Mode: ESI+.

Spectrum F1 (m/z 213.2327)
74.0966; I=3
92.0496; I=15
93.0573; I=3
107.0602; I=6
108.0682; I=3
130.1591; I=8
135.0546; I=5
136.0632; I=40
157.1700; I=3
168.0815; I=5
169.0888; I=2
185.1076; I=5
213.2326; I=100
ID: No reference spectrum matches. No confident formula. Low-mass fragments fit 157.1700 C9H21N2+, 130.1591 C8H20N+, 74.0966 C4H12N+. Observed at 4.3 min.

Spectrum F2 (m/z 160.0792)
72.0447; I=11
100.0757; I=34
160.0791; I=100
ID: Likely formula C7H13NOS ([M+H]+, ion C7H14NOS+). Estimated probability 0.90. Observed at 4.6 min.
Candidates for C7H13NOS [M+H]+, with the chance of each: S-ethenyl N,N-diethylcarbamothioate, C=CSC(=O)N(CC)CC (0.37) | none of these (0.63)
Annotated peaks: 160.0791: C7H14NOS+ precursor | 100.0757: C5H10NO+ | 72.0447: C3H6NO+

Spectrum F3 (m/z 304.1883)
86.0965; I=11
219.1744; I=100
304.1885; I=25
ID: Likely formula C16H27NO3 ([M+Na]+, ion C16H27NNaO3+). This ion alone may not settle the call. Estimated probability 0.85. Observed at 4.8 min.
Annotated peaks: 304.1885: C16H27NNaO3+ precursor | 219.1744: C15H23O+ | 86.0965: C5H12N+

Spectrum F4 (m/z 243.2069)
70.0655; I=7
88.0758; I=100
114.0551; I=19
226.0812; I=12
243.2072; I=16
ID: Likely formula C13H26N2O2 ([M+H]+, ion C13H27N2O2+). Estimated probability 0.89. Observed at 5.1 min.
Candidates for C13H26N2O2 [M+H]+, with the chance of each: N-(2-ethylhexyl)morpholine-4-carboxamide, CCCCC(CC)CNC(=O)N1CCOCC1 (0.06) | N-(3-methyl-2-propan-2-ylbutyl)morpholine-4-carboxamide, CC(C)C(CNC(=O)N1CCOCC1)C(C)C (0.04) | N-octan-4-ylmorpholine-4-carboxamide, CCCCC(CCC)NC(=O)N1CCOCC1 (0.04) | none of these (0.86)
Annotated peaks: 243.2072: C13H27N2O2+ precursor | 114.0551: C5H8NO2+ | 88.0758: C4H10NO+ | 70.0655: C4H8N+

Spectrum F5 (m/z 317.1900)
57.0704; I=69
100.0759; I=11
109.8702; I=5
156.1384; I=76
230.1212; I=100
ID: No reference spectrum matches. No confident formula. Low-mass fragments fit 156.1384 C9H18NO+, 100.0759 C5H10NO+. Observed at 5.3 min.

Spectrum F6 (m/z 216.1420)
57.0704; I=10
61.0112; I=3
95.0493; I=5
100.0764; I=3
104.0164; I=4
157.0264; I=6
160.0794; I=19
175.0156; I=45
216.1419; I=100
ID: Tentative composition C11H22NOS+. A better scan would help confirm this. Observed at 5.3 min.

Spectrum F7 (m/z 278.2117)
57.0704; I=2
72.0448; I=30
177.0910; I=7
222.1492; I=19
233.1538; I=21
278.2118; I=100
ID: Tentatively 3,5-ditert-butyl-4-hydroxy-N,N-dimethylbenzamide, CN(C)C(=O)c1cc(C(C)(C)C)c(O)c(C(C)(C)C)c1 (C17H27NO2, [M+H]+). Likely class: Benzene and substituted derivatives. Estimated probability 0.50. Observed at 5.7 min.
Candidates for C17H27NO2 [M+H]+, with the chance of each: 3,5-ditert-butyl-4-hydroxy-N,N-dimethylbenzamide, CN(C)C(=O)c1cc(C(C)(C)C)c(O)c(C(C)(C)C)c1 (0.50) | none of these (0.50)
Annotated peaks: 278.2118: C17H28NO2+ precursor | 233.1538: C15H21O2+ | 222.1492: C13H20NO2+ | 177.0910: C11H13O2+ | 72.0448: C3H6NO+ | 57.0704: C4H9+

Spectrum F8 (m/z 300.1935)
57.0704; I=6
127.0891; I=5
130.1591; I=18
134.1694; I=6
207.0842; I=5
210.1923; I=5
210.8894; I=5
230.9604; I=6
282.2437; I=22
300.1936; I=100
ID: Composition C17H27NNaO2+; not identified further. This ion alone may not settle the call. Observed at 5.7 min.

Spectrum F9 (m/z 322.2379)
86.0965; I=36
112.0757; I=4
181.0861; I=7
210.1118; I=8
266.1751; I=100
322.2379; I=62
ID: Likely formula C19H31NO3 ([M+H]+, ion C19H32NO3+). Estimated probability 0.75. Observed at 6.0 min.
Annotated peaks: 322.2379: C19H32NO3+ precursor | 266.1751: C15H24NO3+ | 210.1118: C11H16NO3+ | 181.0861: C10H13O3+ | 112.0757: C6H10NO+ | 86.0965: C5H12N+

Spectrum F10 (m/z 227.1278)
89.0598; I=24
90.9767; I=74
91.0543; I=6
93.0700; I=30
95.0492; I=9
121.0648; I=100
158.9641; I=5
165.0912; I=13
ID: [M+H]+ of C12H18O4; a weak lead is 2-[2-(2-phenoxyethoxy)ethoxy]ethanol, OCCOCCOCCOc1ccccc1 or something close to it. Estimated probability 0.51. Observed at 6.2 min.
Candidates for C12H18O4 [M+H]+, with the chance of each: 2-[2-(2-phenoxyethoxy)ethoxy]ethanol, OCCOCCOCCOc1ccccc1 (0.38) | none of these (0.62)
Annotated peaks: 165.0912: C10H13O2+ | 121.0648: C8H9O+ | 95.0492: C6H7O+ | 93.0700: C7H9+ | 91.0543: C7H7+ | 89.0598: C4H9O2+

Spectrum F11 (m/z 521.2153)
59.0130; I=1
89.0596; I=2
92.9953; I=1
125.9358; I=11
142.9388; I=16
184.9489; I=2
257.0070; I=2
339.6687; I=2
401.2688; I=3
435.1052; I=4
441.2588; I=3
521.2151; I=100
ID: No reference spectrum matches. No confident formula. Losses from the precursor: SO3 to 441.2588. Low-mass fragments fit 89.0596 C4H9O2+, 59.0130 C2H3O2+. Observed at 6.2 min.

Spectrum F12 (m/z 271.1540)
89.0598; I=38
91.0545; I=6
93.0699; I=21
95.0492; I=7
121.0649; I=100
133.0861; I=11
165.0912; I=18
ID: [M+H]+ of C14H22O5; a weak lead is 2-[2-[2-(2-phenoxyethoxy)ethoxy]ethoxy]ethanol, OCCOCCOCCOCCOc1ccccc1 or something close to it. Likely class: Phenol ethers. Estimated probability 0.53. Observed at 6.2 min.
Candidates for C14H22O5 [M+H]+, with the chance of each: 2-[2-[2-(2-phenoxyethoxy)ethoxy]ethoxy]ethanol, OCCOCCOCCOCCOc1ccccc1 (0.45) | none of these (0.55)
Annotated peaks: 165.0912: C10H13O2+ | 133.0861: C6H13O3+ | 121.0649: C8H9O+ | 95.0492: C6H7O+ | 93.0699: C7H9+ | 91.0545: C7H7+ | 89.0598: C4H9O2+

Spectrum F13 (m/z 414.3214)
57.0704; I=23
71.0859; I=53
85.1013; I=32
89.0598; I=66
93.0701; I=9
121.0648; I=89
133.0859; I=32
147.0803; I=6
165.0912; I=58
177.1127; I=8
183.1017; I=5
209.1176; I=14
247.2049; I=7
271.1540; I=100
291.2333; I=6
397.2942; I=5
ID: Likely formula C23H40O5 ([M+NH4]+, ion C23H44NO5+). Estimated probability 0.98. Observed at 6.3 min.
Candidates for C23H40O5 [M+NH4]+, with the chance of each: CCCCCCC(C)(C)c1ccc(OCCOCCOCCOCCO)cc1 (0.30) | none of these (0.70)
Annotated peaks: 397.2942: C23H41O5+ | 271.1540: C14H23O5+ | 209.1176: C12H17O3+ | 183.1017: C10H15O3+ | 165.0912: C10H13O2+ | 147.0803: C10H11O+ | 121.0648: C8H9O+ | 93.0701: C7H9+ | 85.1013: C6H13+ | 71.0859: C5H11+ | 57.0704: C4H9+

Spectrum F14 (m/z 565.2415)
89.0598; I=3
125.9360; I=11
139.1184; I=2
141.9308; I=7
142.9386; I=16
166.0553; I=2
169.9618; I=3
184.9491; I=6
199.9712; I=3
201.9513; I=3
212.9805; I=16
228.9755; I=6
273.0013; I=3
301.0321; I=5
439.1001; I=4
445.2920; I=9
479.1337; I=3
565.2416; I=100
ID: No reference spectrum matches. No confident formula. Low-mass fragments fit 89.0598 C4H9O2+. Observed at 6.3 min.

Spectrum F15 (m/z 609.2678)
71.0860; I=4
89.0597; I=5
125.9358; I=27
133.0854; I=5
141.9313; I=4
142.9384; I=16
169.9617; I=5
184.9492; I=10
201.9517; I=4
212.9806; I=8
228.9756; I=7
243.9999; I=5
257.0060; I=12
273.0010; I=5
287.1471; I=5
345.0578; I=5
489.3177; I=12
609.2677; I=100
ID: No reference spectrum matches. No confident formula. Low-mass fragments fit 89.0597 C4H9O2+, 71.0860 C5H11+. Observed at 6.3 min.

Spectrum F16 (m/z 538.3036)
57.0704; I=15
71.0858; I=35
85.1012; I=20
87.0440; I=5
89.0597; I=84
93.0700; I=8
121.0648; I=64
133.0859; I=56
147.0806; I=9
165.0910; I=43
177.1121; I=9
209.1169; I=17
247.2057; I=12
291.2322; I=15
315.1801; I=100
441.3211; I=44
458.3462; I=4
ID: [M+NH4]+ of C25H44O9S; a weak lead is CCCCCCCCCc1ccc(OCCOCCOCCOCCOCCOS(=O)(=O)O)cc1 or something close to it. Likely class: Benzene and substituted derivatives. Estimated probability 0.51. Observed at 6.3 min.
Candidates for C25H44O9S [M+NH4]+, with the chance of each: CCCCCCCCCc1ccc(OCCOCCOCCOCCOCCOS(=O)(=O)O)cc1 (0.29) | CCCCCCC(C)(C)c1ccc(OCCOCCOCCOCCOCCOS(=O)(=O)O)cc1 (in silico) (0.09) | none of these (0.62)
Annotated peaks: 441.3211: C25H45O6+ | 315.1801: C16H27O6+ | 291.2322: C19H31O2+ | 247.2057: C17H27O+ | 209.1169: C12H17O3+ | 177.1121: C8H17O4+ | 165.0910: C10H13O2+ | 147.0806: C10H11O+ | 133.0859: C6H13O3+ | 121.0648: C8H9O+ | 93.0700: C7H9+ | 89.0597: C4H9O2+ | 87.0440: C4H7O2+ | 85.1012: C6H13+ | 71.0858: C5H11+ | 57.0704: C4H9+

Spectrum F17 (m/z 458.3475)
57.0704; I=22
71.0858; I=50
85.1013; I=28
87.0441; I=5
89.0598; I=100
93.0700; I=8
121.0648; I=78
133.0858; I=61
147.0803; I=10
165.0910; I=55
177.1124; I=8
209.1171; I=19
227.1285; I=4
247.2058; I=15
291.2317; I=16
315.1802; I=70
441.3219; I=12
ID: [M+NH4]+ of C25H44O6; a weak lead is CCCCCCCCCc1ccc(OCCOCCOCCOCCOCCO)cc1 or something close to it. Likely class: Benzene and substituted derivatives. Estimated probability 0.51. Observed at 6.3 min.
Candidates for C25H44O6 [M+NH4]+, with the chance of each: CCCCCCC(C)(C)c1ccc(OCCOCCOCCOCCOCCO)cc1 (0.28) | CCCCCCCCCc1ccc(OCCOCCOCCOCCOCCO)cc1 (0.14) | none of these (0.58)
Annotated peaks: 441.3219: C25H45O6+ | 315.1802: C16H27O6+ | 247.2058: C17H27O+ | 227.1285: C12H19O4+ | 209.1171: C12H17O3+ | 165.0910: C10H13O2+ | 147.0803: C10H11O+ | 121.0648: C8H9O+ | 93.0700: C7H9+ | 87.0441: C4H7O2+ | 85.1013: C6H13+ | 71.0858: C5H11+ | 57.0704: C4H9+

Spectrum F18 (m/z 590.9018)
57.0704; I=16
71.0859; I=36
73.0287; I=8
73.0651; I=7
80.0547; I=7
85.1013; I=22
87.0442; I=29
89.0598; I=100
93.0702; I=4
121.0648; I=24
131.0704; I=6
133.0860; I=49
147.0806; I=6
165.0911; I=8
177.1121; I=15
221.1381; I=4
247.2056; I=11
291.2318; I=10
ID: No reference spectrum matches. No confident formula. Low-mass fragments fit 165.0911 C10H13O2+, 133.0860 C6H13O3+, 131.0704 C6H11O3+, 121.0648 C8H9O+, 89.0598 C4H9O2+, 87.0442 C4H7O2+, 85.1013 C6H13+, 73.0651 C4H9O+, 73.0287 C3H5O2+, 71.0859 C5H11+. Observed at 6.4 min.

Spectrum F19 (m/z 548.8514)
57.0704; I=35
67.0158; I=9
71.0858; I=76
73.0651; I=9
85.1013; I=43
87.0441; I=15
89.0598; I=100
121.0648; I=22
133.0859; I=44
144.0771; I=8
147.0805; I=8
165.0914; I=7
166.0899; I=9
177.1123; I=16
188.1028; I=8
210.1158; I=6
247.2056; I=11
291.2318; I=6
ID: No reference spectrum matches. No confident formula. Low-mass fragments fit 165.0914 C10H13O2+, 144.0771 C5H10N3O2+, 133.0859 C6H13O3+, 121.0648 C8H9O+, 89.0598 C4H9O2+, 87.0441 C4H7O2+, 85.1013 C6H13+, 73.0651 C4H9O+, 71.0858 C5H11+, 57.0704 C4H9+. Observed at 6.4 min.

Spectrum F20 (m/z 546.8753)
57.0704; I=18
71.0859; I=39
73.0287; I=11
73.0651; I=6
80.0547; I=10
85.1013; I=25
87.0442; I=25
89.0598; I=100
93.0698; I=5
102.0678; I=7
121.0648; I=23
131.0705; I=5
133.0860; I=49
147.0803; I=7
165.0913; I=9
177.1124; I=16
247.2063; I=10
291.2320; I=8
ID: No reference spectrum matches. No confident formula. Low-mass fragments fit 165.0913 C10H13O2+, 133.0860 C6H13O3+, 121.0648 C8H9O+, 89.0598 C4H9O2+, 87.0442 C4H7O2+, 85.1013 C6H13+, 73.0651 C4H9O+, 73.0287 C3H5O2+, 71.0859 C5H11+, 57.0704 C4H9+. Observed at 6.4 min.

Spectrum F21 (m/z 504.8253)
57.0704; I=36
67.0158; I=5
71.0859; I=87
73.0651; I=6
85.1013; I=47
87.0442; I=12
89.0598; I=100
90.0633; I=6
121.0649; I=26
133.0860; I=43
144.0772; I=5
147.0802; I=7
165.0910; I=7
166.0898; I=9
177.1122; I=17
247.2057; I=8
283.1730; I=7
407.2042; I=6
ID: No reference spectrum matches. No confident formula. Low-mass fragments fit 165.0910 C10H13O2+, 147.0802 C10H11O+, 144.0772 C5H10N3O2+, 133.0860 C6H13O3+, 121.0649 C8H9O+, 89.0598 C4H9O2+, 87.0442 C4H7O2+, 85.1013 C6H13+, 73.0651 C4H9O+, 71.0859 C5H11+. Observed at 6.5 min.

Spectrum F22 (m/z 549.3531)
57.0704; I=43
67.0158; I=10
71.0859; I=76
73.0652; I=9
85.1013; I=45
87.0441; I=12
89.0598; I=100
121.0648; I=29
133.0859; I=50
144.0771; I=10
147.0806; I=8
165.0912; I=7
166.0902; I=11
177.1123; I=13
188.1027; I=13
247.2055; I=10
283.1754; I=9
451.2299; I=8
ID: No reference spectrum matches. Formula candidates: C30H49N2O7+ 0.45. Low-mass fragments fit 165.0912 C10H13O2+, 144.0771 C5H10N3O2+, 133.0859 C6H13O3+, 121.0648 C8H9O+, 89.0598 C4H9O2+, 87.0441 C4H7O2+, 85.1013 C6H13+, 73.0652 C4H9O+, 71.0859 C5H11+. Observed at 6.5 min.

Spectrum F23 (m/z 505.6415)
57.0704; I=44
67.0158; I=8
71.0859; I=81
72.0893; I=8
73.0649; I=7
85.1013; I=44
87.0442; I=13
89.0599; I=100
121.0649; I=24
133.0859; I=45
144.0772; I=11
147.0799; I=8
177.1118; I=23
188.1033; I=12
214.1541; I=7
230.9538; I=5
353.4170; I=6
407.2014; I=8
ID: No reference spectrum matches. No confident formula. Low-mass fragments fit 144.0772 C5H10N3O2+, 133.0859 C6H13O3+, 121.0649 C8H9O+, 89.0599 C4H9O2+, 87.0442 C4H7O2+, 85.1013 C6H13+, 73.0649 C4H9O+, 71.0859 C5H11+, 57.0704 C4H9+. Observed at 6.5 min.

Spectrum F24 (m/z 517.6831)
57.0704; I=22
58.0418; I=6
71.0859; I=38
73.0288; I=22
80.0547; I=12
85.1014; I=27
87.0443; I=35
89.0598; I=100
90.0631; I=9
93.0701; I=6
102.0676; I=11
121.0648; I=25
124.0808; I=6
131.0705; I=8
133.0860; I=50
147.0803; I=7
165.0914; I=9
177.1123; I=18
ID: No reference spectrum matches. No confident formula. Low-mass fragments fit 165.0914 C10H13O2+, 147.0803 C10H11O+, 133.0860 C6H13O3+, 131.0705 C6H11O3+, 121.0648 C8H9O+, 93.0701 C7H9+, 89.0598 C4H9O2+, 87.0443 C4H7O2+, 85.1014 C6H13+, 73.0288 C3H5O2+, 71.0859 C5H11+. Observed at 6.5 min.

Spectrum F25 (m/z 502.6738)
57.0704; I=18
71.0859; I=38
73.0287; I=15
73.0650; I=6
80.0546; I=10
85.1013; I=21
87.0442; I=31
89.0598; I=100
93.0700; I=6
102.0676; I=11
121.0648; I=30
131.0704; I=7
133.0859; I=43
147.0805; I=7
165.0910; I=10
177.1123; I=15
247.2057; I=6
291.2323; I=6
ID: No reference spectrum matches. No confident formula. Low-mass fragments fit 165.0910 C10H13O2+, 133.0859 C6H13O3+, 131.0704 C6H11O3+, 121.0648 C8H9O+, 93.0700 C7H9+, 89.0598 C4H9O2+, 87.0442 C4H7O2+, 85.1013 C6H13+, 73.0650 C4H9O+, 73.0287 C3H5O2+, 71.0859 C5H11+. Observed at 6.6 min.

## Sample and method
Source given for the study: environmental samples
Mass spectrometer: Q Exactive
Study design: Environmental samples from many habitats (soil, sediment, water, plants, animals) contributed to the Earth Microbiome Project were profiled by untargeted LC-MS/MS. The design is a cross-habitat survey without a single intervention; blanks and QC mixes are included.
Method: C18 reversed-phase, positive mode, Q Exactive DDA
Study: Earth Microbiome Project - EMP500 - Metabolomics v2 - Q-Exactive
